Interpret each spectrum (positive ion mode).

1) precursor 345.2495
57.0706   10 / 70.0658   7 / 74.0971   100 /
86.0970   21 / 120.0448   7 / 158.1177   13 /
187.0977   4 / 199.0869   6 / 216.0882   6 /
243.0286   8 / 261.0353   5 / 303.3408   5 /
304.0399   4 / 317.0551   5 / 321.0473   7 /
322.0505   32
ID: Ion formula probably C16H33N4O4+. This spectrum alone may not be enough to confirm it. tR 1.6 min.
Peak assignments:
  m/z 158.1177 C8H16NO2+
  m/z 120.0448 C7H6NO+
  m/z 86.0970 C5H12N+
  m/z 74.0971 C4H12N+
  m/z 70.0658 C4H8N+
  m/z 57.0706 C4H9+

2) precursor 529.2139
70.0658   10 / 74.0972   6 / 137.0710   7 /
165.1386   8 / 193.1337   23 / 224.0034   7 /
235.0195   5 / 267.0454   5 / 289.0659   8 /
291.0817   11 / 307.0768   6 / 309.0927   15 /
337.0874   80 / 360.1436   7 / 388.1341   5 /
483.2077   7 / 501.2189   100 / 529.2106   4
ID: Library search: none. Ranked ion formulas (unconfirmed): C25H38ClN2O6S+, score 0.10. Neutral losses: CO to 501.2189. Small ions: 165.1386 C10H17N2+, 137.0710 C7H9N2O+. tR 1.6 min.

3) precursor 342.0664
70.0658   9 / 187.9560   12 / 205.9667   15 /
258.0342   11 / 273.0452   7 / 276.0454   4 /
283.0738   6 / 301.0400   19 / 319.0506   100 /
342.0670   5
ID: Likely metal adduct ion. tR 1.6 min.

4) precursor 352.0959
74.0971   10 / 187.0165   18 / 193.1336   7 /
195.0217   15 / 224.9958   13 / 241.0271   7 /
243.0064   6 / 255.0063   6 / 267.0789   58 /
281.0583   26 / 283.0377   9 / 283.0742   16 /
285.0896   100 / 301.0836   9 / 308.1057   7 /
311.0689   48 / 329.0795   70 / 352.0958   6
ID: Reads as iron adduct ion (FeC14H22N3O4+). tR 1.7 min.

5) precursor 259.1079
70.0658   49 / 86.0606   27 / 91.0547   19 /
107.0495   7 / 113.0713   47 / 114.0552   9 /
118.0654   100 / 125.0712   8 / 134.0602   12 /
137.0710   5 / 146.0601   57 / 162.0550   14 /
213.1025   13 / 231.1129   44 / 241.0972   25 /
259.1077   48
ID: Likely formula C14H14N2O3 ([M+H]+, ion C14H15N2O3+). tR 1.7 min.
Candidates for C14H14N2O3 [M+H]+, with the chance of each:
  44% O=C1C(=Cc2ccccc2)NC(=O)C2(O)CCCN12
  56% other
Peak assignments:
  m/z 259.1077 C14H15N2O3+ precursor
  m/z 241.0972 C14H13N2O2+ loss of H2O
  m/z 231.1129 C13H15N2O2+ loss of CO
  m/z 213.1025 C13H13N2O+ loss of CH2O2
  m/z 162.0550 C9H8NO2+ loss of C5H7NO
  m/z 146.0601 C9H8NO+
  m/z 137.0710 C7H9N2O+
  m/z 134.0602 C8H8NO+
  m/z 125.0712 C6H9N2O+
  m/z 118.0654 C8H8N+
  m/z 114.0552 C5H8NO2+
  m/z 113.0713 C5H9N2O+
  m/z 107.0495 C7H7O+
  m/z 91.0547 C7H7+
  m/z 86.0606 C4H8NO+
  m/z 70.0658 C4H8N+

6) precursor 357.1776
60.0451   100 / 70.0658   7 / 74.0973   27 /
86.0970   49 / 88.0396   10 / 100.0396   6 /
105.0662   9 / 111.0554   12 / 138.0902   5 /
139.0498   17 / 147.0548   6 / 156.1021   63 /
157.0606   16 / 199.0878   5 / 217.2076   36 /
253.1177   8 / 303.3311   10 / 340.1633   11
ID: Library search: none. No confident formula. Small ions: 156.1021 C8H14NO2+, 111.0554 C5H7N2O+, 105.0662 C3H9N2O2+, 100.0396 C4H6NO2+, 88.0396 C3H6NO2+, 86.0970 C5H12N+. tR 1.7 min.

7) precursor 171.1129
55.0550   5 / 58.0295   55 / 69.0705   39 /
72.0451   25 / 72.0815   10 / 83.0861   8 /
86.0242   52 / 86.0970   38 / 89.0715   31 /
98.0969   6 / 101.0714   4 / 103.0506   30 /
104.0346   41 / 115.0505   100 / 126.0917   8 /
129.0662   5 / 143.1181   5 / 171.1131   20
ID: Likely formula C8H14N2O2 ([M+H]+, ion C8H15N2O2+). tR 1.7 min.
Peak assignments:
  m/z 171.1131 C8H15N2O2+ precursor
  m/z 143.1181 C7H15N2O+ loss of CO
  m/z 129.0662 C5H9N2O2+ loss of C3H6
  m/z 126.0917 C7H12NO+ loss of CH3NO
  m/z 115.0505 C4H7N2O2+ loss of C4H8
  m/z 103.0506 C3H7N2O2+ loss of C5H8
  m/z 101.0714 C4H9N2O+ loss of C4H6O
  m/z 98.0969 C6H12N+ loss of C2H3NO2
  m/z 89.0715 C3H9N2O+ loss of C5H6O
  m/z 86.0970 C5H12N+ loss of C3H3NO2
  m/z 86.0242 C3H4NO2+ loss of C5H11N
  m/z 83.0861 C6H11+ loss of C2H4N2O2
  m/z 72.0815 C4H10N+ loss of C4H5NO2
  m/z 72.0451 C3H6NO+ loss of C5H9NO
  m/z 69.0705 C5H9+
  m/z 58.0295 C2H4NO+
  m/z 55.0550 C4H7+

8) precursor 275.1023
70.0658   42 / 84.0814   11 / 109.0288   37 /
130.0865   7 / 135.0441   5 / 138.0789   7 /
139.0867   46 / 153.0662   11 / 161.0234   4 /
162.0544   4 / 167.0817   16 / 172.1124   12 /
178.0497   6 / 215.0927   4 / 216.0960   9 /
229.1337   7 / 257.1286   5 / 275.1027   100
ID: Ion formula probably C14H15N2O4+. Another ion of the same compound would help confirm this. tR 1.7 min.
Peak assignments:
  m/z 275.1027 C14H15N2O4+ precursor
  m/z 178.0497 C9H8NO3+ loss of C5H7NO
  m/z 172.1124 C12H14N+
  m/z 167.0817 C8H11N2O2+
  m/z 162.0544 C9H8NO2+
  m/z 161.0234 C9H5O3+
  m/z 153.0662 C7H9N2O2+
  m/z 139.0867 C7H11N2O+
  m/z 138.0789 C7H10N2O+•
  m/z 135.0441 C8H7O2+
  m/z 109.0288 C6H5O2+
  m/z 84.0814 C5H10N+
  m/z 70.0658 C4H8N+

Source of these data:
Organism or sample type: Bacillus subtilis
Study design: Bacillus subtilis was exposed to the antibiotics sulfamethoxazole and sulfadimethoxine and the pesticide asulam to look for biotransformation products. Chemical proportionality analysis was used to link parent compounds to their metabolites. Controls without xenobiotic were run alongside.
Sample metadata: treatment: asulam
Dataset: ChemProp2-Xenobiotic Metabolism
Keywords: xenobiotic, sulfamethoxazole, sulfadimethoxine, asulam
